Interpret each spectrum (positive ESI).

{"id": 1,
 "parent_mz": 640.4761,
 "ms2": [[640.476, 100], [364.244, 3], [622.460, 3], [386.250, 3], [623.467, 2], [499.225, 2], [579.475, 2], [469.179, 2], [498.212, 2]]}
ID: Ion formula probably C34H67NNaO8+. This ion alone may not settle the call. RT 9.8 min.

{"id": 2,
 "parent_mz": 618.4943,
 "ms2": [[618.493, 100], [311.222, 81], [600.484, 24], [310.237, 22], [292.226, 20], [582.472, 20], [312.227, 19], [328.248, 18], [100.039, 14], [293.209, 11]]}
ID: Likely formula C34H67NO8 ([M+H]+, ion C34H68NO8+). Estimated probability 0.82. RT 9.8 min.
Peak assignments: 618.493: C34H68NO8+ (precursor); 600.484: C34H66NO7+ (loss of H2O); 582.472: C34H64NO6+ (loss of 2 H2O); 328.248: C18H34NO4+; 311.222: C18H31O4+; 310.237: C18H32NO3+; 293.209: C18H29O3+; 292.226: C18H30NO2+; 100.039: C4H6NO2+

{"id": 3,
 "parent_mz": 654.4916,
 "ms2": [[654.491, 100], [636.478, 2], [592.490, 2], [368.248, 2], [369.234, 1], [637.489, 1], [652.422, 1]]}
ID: Likely formula C35H69NO8 ([M+Na]+, ion C35H69NNaO8+). This ion alone may not settle the call. Estimated probability 0.86. RT 10.1 min.
Peak assignments: 654.491: C35H69NNaO8+ (precursor); 636.478: C35H67NNaO7+ (loss of H2O); 592.490: C34H67NNaO5+ (loss of CH2O3)

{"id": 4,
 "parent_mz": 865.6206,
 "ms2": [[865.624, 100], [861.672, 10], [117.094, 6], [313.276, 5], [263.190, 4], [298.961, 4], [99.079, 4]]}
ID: Ion formula probably C44H90NaO14+. This ion alone may not settle the call. RT 9.9 min.

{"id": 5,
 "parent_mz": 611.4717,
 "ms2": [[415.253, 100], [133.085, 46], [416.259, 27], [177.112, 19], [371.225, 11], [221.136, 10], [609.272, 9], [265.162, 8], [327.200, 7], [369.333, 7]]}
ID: Ion formula probably C32H67O10+. This ion alone may not settle the call. Estimated probability 0.80. RT 7.6 min.
Peak assignments: 415.253: C18H39O10+; 327.200: C14H31O8+; 177.112: C8H17O4+; 133.085: C6H13O3+

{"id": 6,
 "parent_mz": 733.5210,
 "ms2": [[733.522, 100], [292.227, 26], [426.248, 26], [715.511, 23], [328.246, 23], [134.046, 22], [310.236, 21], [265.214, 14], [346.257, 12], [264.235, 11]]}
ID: Losses from the precursor: H2O to 715.511. RT 9.2 min.

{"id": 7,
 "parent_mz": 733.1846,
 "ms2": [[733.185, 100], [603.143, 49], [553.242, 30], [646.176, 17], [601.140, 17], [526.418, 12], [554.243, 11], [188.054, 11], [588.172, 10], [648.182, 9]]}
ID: Losses from the precursor: C5H8O4 to 601.140. RT 7.5 min.

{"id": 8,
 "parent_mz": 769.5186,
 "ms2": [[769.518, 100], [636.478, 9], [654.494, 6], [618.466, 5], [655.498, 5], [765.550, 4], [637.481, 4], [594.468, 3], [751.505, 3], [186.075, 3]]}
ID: Losses from the precursor: H2O to 751.505. RT 9.4 min.

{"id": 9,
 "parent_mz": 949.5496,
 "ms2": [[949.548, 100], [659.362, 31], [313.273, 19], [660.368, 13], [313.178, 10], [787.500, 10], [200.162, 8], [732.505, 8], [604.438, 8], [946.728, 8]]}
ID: Losses from the precursor: C6H10O5 to 787.500. RT 8.7 min.

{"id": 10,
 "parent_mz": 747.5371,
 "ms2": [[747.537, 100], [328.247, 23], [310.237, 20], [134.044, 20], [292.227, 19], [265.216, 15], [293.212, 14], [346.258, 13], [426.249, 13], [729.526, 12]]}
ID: Losses from the precursor: H2O to 729.526. RT 9.5 min.

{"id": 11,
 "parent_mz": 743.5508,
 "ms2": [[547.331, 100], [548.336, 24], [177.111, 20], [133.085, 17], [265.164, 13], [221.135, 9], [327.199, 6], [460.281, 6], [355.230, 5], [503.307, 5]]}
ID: Ion formula probably C38H79O13+. This ion alone may not settle the call. Estimated probability 0.80. RT 7.5 min.
Peak assignments: 547.331: C24H51O13+; 503.307: C22H47O12+; 265.164: C12H25O6+; 177.111: C8H17O4+

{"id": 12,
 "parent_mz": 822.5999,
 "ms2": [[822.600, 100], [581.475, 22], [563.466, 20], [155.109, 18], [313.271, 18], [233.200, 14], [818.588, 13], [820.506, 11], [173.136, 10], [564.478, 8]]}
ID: Ion formula probably C47H85NO8P+. RT 9.9 min.

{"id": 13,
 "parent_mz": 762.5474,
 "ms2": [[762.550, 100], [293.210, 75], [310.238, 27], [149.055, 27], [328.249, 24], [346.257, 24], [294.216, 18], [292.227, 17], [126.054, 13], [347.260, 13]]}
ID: Unknown. RT 9.1 min.

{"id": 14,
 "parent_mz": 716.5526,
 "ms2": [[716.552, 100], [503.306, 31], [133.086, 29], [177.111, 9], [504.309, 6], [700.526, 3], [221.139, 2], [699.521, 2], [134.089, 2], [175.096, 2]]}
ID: Ion formula probably C36H78NO12+. Estimated probability 0.55. RT 7.5 min.
Peak assignments: 716.552: C36H78NO12+ (precursor); 699.521: C36H75O12+ (loss of NH3); 503.306: C22H47O12+; 221.139: C10H21O5+; 177.111: C8H17O4+; 175.096: C8H15O4+; 133.086: C6H13O3+
Chance of each structure for C36H74O12 [M+NH4]+: CCCCCCCCCCCCCCOCCOCCOCCOCCOCCOCCOCCOCCOCCOCCOCCO 0.24; other 0.76

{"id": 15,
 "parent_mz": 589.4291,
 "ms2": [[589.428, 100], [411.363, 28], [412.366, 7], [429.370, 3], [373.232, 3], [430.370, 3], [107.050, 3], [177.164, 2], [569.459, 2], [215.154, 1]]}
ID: Ion formula probably C30H62NaO9+. This ion alone may not settle the call. RT 7.8 min.

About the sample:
Sample origin: Cyanobacteria
Instrument: maXis
Dataset: Cyanobacteria Plate 32 33 34
MassIVE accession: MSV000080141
